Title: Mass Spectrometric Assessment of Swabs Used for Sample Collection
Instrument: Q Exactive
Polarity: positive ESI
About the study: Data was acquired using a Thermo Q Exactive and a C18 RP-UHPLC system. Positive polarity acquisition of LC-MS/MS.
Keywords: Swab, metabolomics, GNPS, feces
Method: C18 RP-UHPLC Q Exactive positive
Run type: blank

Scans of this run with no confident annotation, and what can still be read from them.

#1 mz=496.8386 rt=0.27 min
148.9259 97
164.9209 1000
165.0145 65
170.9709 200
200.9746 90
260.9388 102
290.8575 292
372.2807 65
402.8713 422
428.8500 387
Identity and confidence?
Likely inorganic or metal-containing ion.

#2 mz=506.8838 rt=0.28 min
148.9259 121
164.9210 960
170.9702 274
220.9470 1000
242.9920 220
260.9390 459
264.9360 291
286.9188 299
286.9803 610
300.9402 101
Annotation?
Likely inorganic or metal-containing ion.

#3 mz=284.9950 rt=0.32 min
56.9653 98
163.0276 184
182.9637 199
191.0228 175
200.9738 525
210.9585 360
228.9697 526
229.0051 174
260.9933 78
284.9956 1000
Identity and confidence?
Likely metal adduct ion.

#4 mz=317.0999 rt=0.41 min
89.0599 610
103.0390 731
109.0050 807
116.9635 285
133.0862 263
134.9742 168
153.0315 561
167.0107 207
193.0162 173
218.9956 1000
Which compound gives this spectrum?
By mass alone: 103.0390 C4H7O3+, 89.0599 C4H9O2+. Formula: undetermined. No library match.

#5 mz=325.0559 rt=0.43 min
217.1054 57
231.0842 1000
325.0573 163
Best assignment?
Ranked ion formulas (unconfirmed): C15H17O4S2+, score 0.20. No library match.

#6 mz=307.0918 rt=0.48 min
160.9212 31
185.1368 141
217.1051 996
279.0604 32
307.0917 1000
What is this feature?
Ranked ion formulas (unconfirmed): C17H20ClOS+, score 0.40. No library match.

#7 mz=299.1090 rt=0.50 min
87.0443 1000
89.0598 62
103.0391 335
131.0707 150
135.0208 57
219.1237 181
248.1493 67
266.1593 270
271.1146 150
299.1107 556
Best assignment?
Mass differences fit CO to 271.1146. By mass alone: 131.0707 C6H11O3+, 103.0391 C4H7O3+, 89.0598 C4H9O2+, 87.0443 C4H7O2+. Ranked ion formulas (unconfirmed): C12H20NaO7+, score 0.11. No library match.

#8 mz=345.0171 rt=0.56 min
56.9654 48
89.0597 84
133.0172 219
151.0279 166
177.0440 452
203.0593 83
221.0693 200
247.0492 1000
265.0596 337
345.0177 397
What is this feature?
Mass differences fit SO3 to 265.0596. By mass alone: 89.0597 C4H9O2+. Formula: undetermined. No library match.

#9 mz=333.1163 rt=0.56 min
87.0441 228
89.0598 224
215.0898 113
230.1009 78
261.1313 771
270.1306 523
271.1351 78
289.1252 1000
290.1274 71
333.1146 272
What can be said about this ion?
By mass alone: 89.0598 C4H9O2+, 87.0441 C4H7O2+. Ranked ion formulas (unconfirmed): C12H22NaO9+, score 0.26. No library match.

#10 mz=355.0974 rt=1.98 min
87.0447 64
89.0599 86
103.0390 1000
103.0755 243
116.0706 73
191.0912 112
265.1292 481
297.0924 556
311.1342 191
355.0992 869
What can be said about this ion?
By mass alone: 116.0706 C5H10NO2+, 103.0755 C5H11O2+, 103.0390 C4H7O3+, 89.0599 C4H9O2+, 87.0447 C4H7O2+. Formula: undetermined. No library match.

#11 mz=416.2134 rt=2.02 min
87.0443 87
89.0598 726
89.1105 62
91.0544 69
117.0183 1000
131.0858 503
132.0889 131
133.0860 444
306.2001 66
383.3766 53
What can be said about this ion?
By mass alone: 131.0858 C10H11+, 91.0544 C7H7+, 89.0598 C4H9O2+, 87.0443 C4H7O2+. Ranked ion formulas (unconfirmed): C16H34NO11+, score 0.41. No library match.

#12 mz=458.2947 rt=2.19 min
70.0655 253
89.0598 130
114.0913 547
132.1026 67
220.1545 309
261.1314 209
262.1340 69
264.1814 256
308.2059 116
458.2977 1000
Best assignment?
Likely formula C20H43NO10 ([M+H]+, ion C20H44NO10+).
Fragment ions: 70.0655 = C4H8N+; 89.0598 = C4H9O2+; 114.0913 = C6H12NO+; 132.1026 = C6H14NO2+; 220.1545 = C10H22NO4+; 264.1814 = C12H26NO5+; 308.2059 = C14H30NO6+; 458.2977 = C20H44NO10+ (precursor)
Possible structures for C20H43NO10 [M+H]+ (probability): OCCOCCOCCOCCNCCOCCOCCOCCOCCOCCO: 34%; OCCOCCOCCOCCOCCNCCOCCOCCOCCOCCO: 16%; not listed: 50%

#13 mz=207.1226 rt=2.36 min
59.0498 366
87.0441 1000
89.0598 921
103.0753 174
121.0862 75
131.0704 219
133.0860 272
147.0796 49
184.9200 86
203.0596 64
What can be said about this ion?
Tentatively methyl 3-[2-(2-methoxyethoxy)ethoxy]propanoate, COCCOCCOCCC(=O)OC or a related isomer (C9H18O5, [M+H]+).
Fragment ions: 59.0498 = C3H7O+; 87.0441 = C4H7O2+; 89.0598 = C4H9O2+; 103.0753 = C5H11O2+; 121.0862 = C5H13O3+; 131.0704 = C6H11O3+
Possible structures for C9H18O5 [M+H]+ (probability): methyl 3-[2-(2-methoxyethoxy)ethoxy]propanoate, COCCOCCOCCC(=O)OC: 37%; not listed: 63%

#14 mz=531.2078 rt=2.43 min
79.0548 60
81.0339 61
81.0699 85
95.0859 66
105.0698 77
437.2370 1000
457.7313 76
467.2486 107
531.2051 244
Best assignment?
By mass alone: 105.0698 C8H9+, 95.0859 C7H11+, 81.0699 C6H9+, 81.0339 C5H5O+, 79.0548 C6H7+. Formula: undetermined. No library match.

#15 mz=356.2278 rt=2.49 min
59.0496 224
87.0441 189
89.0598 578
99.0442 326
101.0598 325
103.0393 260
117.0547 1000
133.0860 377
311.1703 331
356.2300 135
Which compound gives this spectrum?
Ion formula probably C15H34NO8+.
Fragment ions: 59.0496 = C3H7O+; 87.0441 = C4H7O2+; 89.0598 = C4H9O2+; 99.0442 = C5H7O2+; 101.0598 = C5H9O2+; 103.0393 = C4H7O3+; 117.0547 = C5H9O3+; 311.1703 = C13H27O8+; 356.2300 = C15H34NO8+ (precursor)
Possible structures for C15H30O8 [M+NH4]+ (probability): CCOCCOCCOCCOCCOCCOCC(=O)OC: 26%; CCOC(=O)CCOCCOCCOCCOCCOCCO: 7%; not listed: 67%

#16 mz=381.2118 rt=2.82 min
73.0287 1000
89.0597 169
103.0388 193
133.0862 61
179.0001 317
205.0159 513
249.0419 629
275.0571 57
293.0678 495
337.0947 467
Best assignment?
Composition C17H33O9+; not identified further. This ion alone may not settle the call.

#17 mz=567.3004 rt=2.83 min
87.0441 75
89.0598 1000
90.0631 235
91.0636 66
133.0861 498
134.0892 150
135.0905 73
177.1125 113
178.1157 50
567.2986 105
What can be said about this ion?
Likely formula C24H48O13 ([M+Na]+, ion C24H48NaO13+). Likely class: Carboxylic acids and derivatives. This ion alone may not settle the call.
Fragment ions: 87.0441 = C4H7O2+; 89.0598 = C4H9O2+; 567.2986 = C24H48NaO13+ (precursor)

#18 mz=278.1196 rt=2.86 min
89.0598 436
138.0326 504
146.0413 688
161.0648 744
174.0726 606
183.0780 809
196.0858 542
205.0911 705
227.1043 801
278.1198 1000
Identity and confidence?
By mass alone: 89.0598 C4H9O2+. Formula: undetermined. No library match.

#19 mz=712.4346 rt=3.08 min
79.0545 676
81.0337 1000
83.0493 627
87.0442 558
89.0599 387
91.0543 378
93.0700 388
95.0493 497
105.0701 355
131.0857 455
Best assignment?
By mass alone: 131.0857 C10H11+, 105.0701 C8H9+, 95.0493 C6H7O+, 93.0700 C7H9+, 91.0543 C7H7+, 89.0599 C4H9O2+, 87.0442 C4H7O2+, 83.0493 C5H7O+, 81.0337 C5H5O+, 79.0545 C6H7+. Formula: undetermined. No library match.

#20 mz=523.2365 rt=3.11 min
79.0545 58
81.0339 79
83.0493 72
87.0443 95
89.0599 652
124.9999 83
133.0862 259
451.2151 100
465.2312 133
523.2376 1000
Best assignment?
Ion formula probably C21H40NaO13+. This ion alone may not settle the call.
Fragment ions: 79.0545 = C6H7+; 81.0339 = C5H5O+; 83.0493 = C5H7O+; 87.0443 = C4H7O2+; 89.0599 = C4H9O2+; 451.2151 = C18H36NaO11+; 465.2312 = C19H38NaO11+; 523.2376 = C21H40NaO13+ (precursor)

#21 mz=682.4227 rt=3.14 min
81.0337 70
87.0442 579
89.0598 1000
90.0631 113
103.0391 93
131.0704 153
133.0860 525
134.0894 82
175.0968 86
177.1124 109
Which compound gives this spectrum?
Likely formula C29H60O16 ([M+NH4]+, ion C29H64NO16+).
Fragment ions: 81.0337 = C5H5O+; 87.0442 = C4H7O2+; 89.0598 = C4H9O2+; 103.0391 = C4H7O3+; 131.0704 = C6H11O3+; 175.0968 = C8H15O4+

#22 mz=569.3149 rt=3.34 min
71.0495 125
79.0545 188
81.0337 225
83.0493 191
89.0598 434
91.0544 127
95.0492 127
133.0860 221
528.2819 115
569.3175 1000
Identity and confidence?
Likely dodecaethylene glycol, OCCOCCOCCOCCOCCOCCOCCOCCOCCOCCOCCOCCO (C24H50O13, [M+Na]+). This ion alone may not settle the call.
Fragment ions: 71.0495 = C4H7O+; 79.0545 = C6H7+; 81.0337 = C5H5O+; 83.0493 = C5H7O+; 89.0598 = C4H9O2+ (piece *CCOCCO); 91.0544 = C7H7+; 95.0492 = C6H7O+; 569.3175 = C24H50NaO13+ (precursor)

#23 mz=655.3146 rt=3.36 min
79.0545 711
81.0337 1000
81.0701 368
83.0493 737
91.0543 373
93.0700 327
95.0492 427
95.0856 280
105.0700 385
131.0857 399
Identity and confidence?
By mass alone: 131.0857 C10H11+, 105.0700 C8H9+, 95.0856 C7H11+, 95.0492 C6H7O+, 93.0700 C7H9+, 91.0543 C7H7+, 83.0493 C5H7O+, 81.0701 C6H9+, 81.0337 C5H5O+, 79.0545 C6H7+. Ranked ion formulas (unconfirmed): C29H51O16+, score 0.39; C33H51O11S+, score 0.09. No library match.

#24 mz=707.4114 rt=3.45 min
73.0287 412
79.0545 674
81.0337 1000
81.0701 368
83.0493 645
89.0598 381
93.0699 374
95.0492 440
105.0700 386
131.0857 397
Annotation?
By mass alone: 131.0857 C10H11+, 105.0700 C8H9+, 95.0492 C6H7O+, 93.0699 C7H9+, 89.0598 C4H9O2+, 83.0493 C5H7O+, 81.0701 C6H9+, 81.0337 C5H5O+, 79.0545 C6H7+, 73.0287 C3H5O2+. Ranked ion formulas (unconfirmed): C37H59N2O11+, score 0.25. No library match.

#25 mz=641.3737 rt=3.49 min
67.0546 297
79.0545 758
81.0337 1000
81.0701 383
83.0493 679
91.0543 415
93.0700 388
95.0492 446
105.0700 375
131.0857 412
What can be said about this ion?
Ranked ion formulas (unconfirmed): C30H57O14+, score 0.76. If right, neutral C30H56O14, [M+H]+. Under C30H57O14+: peaks explained: 131.0857 C10H11+, 105.0700 C8H9+, 95.0492 C6H7O+, 93.0700 C7H9+, 91.0543 C7H7+, 83.0493 C5H7O+, 81.0701 C6H9+, 81.0337 C5H5O+, 79.0545 C6H7+, 67.0546 C5H7+. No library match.

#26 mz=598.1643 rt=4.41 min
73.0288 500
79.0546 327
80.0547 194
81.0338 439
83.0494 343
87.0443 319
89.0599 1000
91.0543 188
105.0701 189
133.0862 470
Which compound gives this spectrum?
By mass alone: 105.0701 C8H9+, 91.0543 C7H7+, 89.0599 C4H9O2+, 87.0443 C4H7O2+, 83.0494 C5H7O+, 81.0338 C5H5O+, 79.0546 C6H7+, 73.0288 C3H5O2+. Formula: undetermined. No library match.

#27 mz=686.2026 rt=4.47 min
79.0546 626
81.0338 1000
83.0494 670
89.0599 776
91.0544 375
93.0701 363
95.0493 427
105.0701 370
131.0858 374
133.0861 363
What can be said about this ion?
By mass alone: 131.0858 C10H11+, 105.0701 C8H9+, 95.0493 C6H7O+, 93.0701 C7H9+, 91.0544 C7H7+, 89.0599 C4H9O2+, 83.0494 C5H7O+, 81.0338 C5H5O+, 79.0546 C6H7+. Ranked ion formulas (unconfirmed): C40H32NO10+, score 0.17. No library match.

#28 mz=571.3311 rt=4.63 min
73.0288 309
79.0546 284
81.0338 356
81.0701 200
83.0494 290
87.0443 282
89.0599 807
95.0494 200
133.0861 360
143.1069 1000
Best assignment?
Ion formula probably C26H51O13+. This ion alone may not settle the call.
Fragment ions: 73.0288 = C3H5O2+; 79.0546 = C6H7+; 81.0338 = C5H5O+; 81.0701 = C6H9+; 83.0494 = C5H7O+; 87.0443 = C4H7O2+; 89.0599 = C4H9O2+; 95.0494 = C6H7O+; 143.1069 = C8H15O2+

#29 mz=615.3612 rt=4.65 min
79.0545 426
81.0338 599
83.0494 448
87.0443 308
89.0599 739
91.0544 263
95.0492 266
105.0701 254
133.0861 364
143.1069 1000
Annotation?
By mass alone: 143.1069 C8H15O2+, 105.0701 C8H9+, 95.0492 C6H7O+, 91.0544 C7H7+, 89.0599 C4H9O2+, 87.0443 C4H7O2+, 83.0494 C5H7O+, 81.0338 C5H5O+, 79.0545 C6H7+. Formula: undetermined. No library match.

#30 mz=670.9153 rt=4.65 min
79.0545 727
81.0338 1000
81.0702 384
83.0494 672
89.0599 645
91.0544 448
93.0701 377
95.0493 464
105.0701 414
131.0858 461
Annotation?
By mass alone: 131.0858 C10H11+, 105.0701 C8H9+, 95.0493 C6H7O+, 93.0701 C7H9+, 91.0544 C7H7+, 89.0599 C4H9O2+, 83.0494 C5H7O+, 81.0702 C6H9+, 81.0338 C5H5O+, 79.0545 C6H7+. Formula: undetermined. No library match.
